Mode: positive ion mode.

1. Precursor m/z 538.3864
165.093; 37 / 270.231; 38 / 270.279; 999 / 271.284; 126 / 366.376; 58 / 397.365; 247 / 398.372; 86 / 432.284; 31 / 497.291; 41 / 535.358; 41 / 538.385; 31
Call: Tentatively the lipid LPE 22:0 (C27H56NO7P, [M+H]+). A better scan would help confirm this. It comes off at 536 s.
Peak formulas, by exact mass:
  270.279: C17H36NO+
  538.385: C27H57NO7P+ precursor

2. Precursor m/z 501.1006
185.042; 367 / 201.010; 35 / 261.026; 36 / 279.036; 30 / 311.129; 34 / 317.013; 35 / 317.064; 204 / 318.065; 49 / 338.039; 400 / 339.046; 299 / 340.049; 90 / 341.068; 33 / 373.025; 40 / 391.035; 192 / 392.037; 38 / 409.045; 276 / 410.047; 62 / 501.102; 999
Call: Likely Isorhamnetin-3-O-glucoside, COc1cc(-c2oc3cc(O)cc(O)c3c(=O)c2OC2OC(CO)C(O)C(O)C2O)ccc1O or a close isomer (C22H22O12, [M+Na]+). It comes off at 242 s.

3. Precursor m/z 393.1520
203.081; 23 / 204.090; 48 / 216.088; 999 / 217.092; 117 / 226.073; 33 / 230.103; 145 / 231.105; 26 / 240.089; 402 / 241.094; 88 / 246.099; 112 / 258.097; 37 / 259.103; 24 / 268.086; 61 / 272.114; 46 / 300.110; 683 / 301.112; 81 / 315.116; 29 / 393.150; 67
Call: [M+H]+ of C16H20N6O6; best candidate, uncertain: COC(=O)NC(C(=O)OC)C(O)Cc1c(C)nc2n(C)c3nc[nH]c3c(=O)n12. Likely class: Carboxylic acids and derivatives. It comes off at 196 s.
Chance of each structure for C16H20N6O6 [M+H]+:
  0.66 COC(=O)NC(C(=O)OC)C(O)Cc1c(C)nc2n(C)c3nc[nH]c3c(=O)n12
  0.03 COC(=O)NC(CC(O)c1c(C)nc2n(C)c3nc[nH]c3c(=O)n12)C(=O)OC (in silico)
  0.31 something else
Peak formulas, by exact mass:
  216.088: C10H10N5O+
  230.103: C11H12N5O+
  240.089: C12H10N5O+
  246.099: C11H12N5O2+
  272.114: C13H14N5O2+
  300.110: C14H14N5O3+ loss of C2H7NO3
  393.150: C16H21N6O6+ precursor

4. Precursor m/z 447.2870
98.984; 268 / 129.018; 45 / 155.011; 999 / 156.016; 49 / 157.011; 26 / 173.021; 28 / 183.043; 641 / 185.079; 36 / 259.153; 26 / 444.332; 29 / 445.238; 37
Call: Tentative composition C23H44O6P+. Another ion of the same compound would help confirm this. It comes off at 483 s.
Peak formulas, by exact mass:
  98.984: H4O4P+
  155.011: C3H8O5P+

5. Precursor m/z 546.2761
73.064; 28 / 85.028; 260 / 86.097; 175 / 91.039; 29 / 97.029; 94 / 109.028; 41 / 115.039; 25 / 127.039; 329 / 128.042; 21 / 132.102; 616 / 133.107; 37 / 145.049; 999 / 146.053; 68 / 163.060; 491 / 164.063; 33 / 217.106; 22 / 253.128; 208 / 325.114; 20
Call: Fragments with one fitting formula: 163.060 C6H11O5+, 145.049 C6H9O4+, 132.102 C6H14NO2+, 127.039 C6H7O3+, 97.029 C5H5O2+, 86.097 C5H12N+, 85.028 C4H5O2+. Commonly read as 163.060 (hexose oxonium), 86.097 (leucine or isoleucine immonium), though other structures fit. No formula scored well. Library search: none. It comes off at 24 s.

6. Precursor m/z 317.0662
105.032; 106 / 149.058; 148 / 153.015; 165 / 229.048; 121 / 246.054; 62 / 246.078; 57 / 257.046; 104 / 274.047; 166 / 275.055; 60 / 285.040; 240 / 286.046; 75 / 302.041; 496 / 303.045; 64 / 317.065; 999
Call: Neutral losses: CH4O to 285.040, C2H2O to 275.055, C2H4O2 to 257.046. No formula scored well. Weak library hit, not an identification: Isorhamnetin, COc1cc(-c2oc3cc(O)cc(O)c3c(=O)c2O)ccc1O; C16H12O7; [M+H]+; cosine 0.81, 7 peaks. It comes off at 242 s.

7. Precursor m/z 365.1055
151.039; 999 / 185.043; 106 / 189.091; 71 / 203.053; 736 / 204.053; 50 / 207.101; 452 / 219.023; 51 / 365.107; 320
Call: Ion C12H22NaO11+, likely [M+Na]+ of C12H22O11; structure open. It comes off at 224 s.
Peak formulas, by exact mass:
  151.039: C8H7O3+
  189.091: C12H13O2+
  203.053: C6H12NaO6+
  365.107: C12H22NaO11+ precursor

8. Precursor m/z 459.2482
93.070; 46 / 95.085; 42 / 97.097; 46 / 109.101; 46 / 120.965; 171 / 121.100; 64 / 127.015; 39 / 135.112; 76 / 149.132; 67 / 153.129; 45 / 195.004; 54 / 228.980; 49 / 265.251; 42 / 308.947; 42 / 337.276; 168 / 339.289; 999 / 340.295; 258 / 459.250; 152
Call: Ion formula C21H41NaO7P+; adduct and structure open. Another ion of the same compound would help confirm this. It comes off at 451 s.

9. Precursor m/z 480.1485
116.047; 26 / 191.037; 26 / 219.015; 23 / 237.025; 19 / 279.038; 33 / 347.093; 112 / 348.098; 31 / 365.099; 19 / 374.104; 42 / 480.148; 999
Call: Ion formula C20H27NNaO11+; adduct and structure open. It comes off at 149 s.

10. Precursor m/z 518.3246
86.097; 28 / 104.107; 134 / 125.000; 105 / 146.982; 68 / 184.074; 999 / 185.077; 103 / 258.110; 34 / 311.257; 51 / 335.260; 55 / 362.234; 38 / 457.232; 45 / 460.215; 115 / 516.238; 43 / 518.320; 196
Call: Ion C26H49NO7P+, likely [M+H]+ of C26H48NO7P; structure open. It comes off at 392 s.
Peak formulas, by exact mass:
  104.107: C5H14NO+
  125.000: C2H6O4P+
  184.074: C5H15NO4P+
  311.257: C19H35O3+
  518.320: C26H49NO7P+ precursor

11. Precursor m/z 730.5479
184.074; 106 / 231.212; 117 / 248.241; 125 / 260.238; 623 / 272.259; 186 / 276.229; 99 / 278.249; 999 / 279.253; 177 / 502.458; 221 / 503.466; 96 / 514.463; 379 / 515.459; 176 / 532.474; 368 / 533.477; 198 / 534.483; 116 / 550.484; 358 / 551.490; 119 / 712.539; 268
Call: Ion formula C40H76NO10+; adduct and structure open. It comes off at 508 s.

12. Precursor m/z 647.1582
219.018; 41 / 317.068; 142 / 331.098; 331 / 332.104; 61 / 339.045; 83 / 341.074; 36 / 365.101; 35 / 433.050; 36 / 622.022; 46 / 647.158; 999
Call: Ion formula C28H32NaO16+; adduct and structure open. It comes off at 241 s.

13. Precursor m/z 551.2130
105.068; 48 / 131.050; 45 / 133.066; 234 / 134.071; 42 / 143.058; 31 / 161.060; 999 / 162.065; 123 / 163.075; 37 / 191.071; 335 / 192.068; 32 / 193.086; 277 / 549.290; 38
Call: Ion C27H35O12+, likely [M+H]+ of C27H34O12; structure open. It comes off at 215 s.
Peak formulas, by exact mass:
  131.050: C9H7O+
  161.060: C10H9O2+
  191.071: C11H11O3+
  193.086: C11H13O3+

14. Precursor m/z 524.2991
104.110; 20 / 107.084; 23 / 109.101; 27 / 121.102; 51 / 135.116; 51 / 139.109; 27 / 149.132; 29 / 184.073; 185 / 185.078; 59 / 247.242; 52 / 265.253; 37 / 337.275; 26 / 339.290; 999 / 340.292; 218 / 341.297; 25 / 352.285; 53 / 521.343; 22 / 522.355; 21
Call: Tentatively the lipid LPS 18:1 (C24H46NO9P, [M+H]+). It comes off at 417 s.
Peak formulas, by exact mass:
  135.116: C10H15+
  184.073: C5H15NO4P+
  247.242: C18H31+
  339.290: C21H39O3+
  352.285: C21H38NO3+

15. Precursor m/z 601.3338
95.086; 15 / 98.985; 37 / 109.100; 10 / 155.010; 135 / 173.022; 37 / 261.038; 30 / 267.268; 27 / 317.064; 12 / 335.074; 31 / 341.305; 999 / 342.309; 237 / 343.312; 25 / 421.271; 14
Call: Probably LPI 18:0, C27H53O12P, as [M+H]+. It comes off at 446 s.
Peak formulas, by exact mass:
  155.010: C3H8O5P+
  341.305: C21H41O3+

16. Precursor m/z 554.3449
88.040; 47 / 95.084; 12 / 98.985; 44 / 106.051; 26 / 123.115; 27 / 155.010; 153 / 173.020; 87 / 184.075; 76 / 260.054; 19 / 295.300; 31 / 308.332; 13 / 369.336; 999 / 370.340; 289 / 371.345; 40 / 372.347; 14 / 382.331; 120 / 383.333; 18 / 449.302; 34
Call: Probably LPS 20:0, C26H52NO9P, as [M+H]+. It comes off at 492 s.
Peak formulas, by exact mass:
  88.040: C3H6NO2+
  98.985: H4O4P+
  155.010: C3H8O5P+
  173.020: C3H10O6P+
  184.075: C12H10NO+
  369.336: C23H45O3+
  382.331: C23H44NO3+

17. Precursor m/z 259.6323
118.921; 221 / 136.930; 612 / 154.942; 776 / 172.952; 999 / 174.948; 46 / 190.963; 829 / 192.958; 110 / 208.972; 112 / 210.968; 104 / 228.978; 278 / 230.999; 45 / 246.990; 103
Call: Likely inorganic or metal-containing ion. It comes off at 429 s.

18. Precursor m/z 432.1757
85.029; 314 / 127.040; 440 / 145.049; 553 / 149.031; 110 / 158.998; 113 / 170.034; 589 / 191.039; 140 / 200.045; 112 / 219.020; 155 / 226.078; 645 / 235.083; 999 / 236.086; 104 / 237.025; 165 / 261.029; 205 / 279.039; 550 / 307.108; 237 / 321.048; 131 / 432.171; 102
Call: Fragments with one fitting formula: 145.049 C6H9O4+. No formula scored well. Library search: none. It comes off at 170 s.

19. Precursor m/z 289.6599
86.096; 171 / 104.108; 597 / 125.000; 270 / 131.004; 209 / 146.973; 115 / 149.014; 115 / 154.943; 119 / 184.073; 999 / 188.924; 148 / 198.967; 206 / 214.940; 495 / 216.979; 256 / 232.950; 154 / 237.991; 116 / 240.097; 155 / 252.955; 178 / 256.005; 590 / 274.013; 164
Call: Fragments with one fitting formula: 86.096 C5H12N+. No formula scored well. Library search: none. It comes off at 432 s.

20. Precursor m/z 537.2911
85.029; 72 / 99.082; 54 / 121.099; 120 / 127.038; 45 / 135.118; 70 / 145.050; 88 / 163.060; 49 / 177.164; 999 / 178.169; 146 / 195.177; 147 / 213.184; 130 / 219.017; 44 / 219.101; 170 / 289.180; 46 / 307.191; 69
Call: Neutral losses: C12H20O10 to 213.184. Fragments with one fitting formula: 145.050 C7H5N4+. No formula scored well. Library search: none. It comes off at 221 s.

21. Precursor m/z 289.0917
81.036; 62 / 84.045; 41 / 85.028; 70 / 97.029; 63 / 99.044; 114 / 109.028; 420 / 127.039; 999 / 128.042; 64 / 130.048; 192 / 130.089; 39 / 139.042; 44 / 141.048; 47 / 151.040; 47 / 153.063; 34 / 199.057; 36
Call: Neutral losses: C6H10O5 to 127.039, C6H12O6 to 109.028. Ranked ion formulas (unconfirmed): C12H17O8+ 0.68. The first would be C12H16O8 as [M+H]+. Assuming C12H17O8+: assigned ions: 127.039 C6H7O3+, 109.028 C6H5O2+, 99.044 C5H7O2+, 85.028 C4H5O2+. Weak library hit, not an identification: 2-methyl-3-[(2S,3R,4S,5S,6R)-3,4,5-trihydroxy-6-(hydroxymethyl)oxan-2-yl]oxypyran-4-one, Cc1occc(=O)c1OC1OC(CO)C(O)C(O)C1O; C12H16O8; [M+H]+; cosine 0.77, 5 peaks. It comes off at 19 s.

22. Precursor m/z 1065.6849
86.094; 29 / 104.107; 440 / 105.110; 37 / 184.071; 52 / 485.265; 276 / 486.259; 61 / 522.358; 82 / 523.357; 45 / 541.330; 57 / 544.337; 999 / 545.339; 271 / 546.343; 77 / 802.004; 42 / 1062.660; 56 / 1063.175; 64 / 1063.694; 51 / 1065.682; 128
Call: Ion formula C52H104N2NaO14P2+; adduct and structure open. Much of the strong signal is not assigned to this ion. It comes off at 434 s.

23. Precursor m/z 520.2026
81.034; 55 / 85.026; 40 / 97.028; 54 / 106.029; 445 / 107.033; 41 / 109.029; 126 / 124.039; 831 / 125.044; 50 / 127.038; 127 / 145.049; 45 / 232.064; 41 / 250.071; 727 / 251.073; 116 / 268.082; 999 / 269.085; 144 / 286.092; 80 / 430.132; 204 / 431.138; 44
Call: Fragments with one fitting formula: 124.039 C6H6NO2+, 81.034 C5H5O+. No formula scored well. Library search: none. It comes off at 173 s.

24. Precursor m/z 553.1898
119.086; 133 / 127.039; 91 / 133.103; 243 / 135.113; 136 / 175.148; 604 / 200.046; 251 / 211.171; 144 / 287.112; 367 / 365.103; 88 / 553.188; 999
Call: Fragments with one fitting formula: 135.113 C5H15N2O2+, 119.086 C9H11+. No formula scored well. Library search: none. It comes off at 226 s.

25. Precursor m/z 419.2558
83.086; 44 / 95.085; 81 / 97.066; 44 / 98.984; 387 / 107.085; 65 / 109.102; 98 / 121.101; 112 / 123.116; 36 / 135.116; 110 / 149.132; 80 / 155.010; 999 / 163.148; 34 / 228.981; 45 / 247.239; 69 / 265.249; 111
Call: Ion formula C21H40O6P+; adduct and structure open. It comes off at 458 s.
Peak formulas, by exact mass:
  83.086: C6H11+
  95.085: C7H11+
  97.066: C6H9O+
  98.984: H4O4P+
  107.085: C8H11+
  109.102: C8H13+
  121.101: C9H13+
  149.132: C11H17+
  155.010: C3H8O5P+

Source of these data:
Source given for the study: food metagenome
Acquired on: maXis
Study design: Global FoodOmics survey of grain, nut, seed and legume foods, each extracted with ethanol and profiled by untargeted LC-MS/MS. The runs compare food types; no intervention is applied.
Preparation in this study: Standard ethanol extraction; C18 reversed-phase UHPLC; Bruker maXis Impact QTOF, positive polarity LC-MS/MS.
Extract: ethanol
Method: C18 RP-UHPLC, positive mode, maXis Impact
Dataset: GFOP - Food - Plate11 grain nut
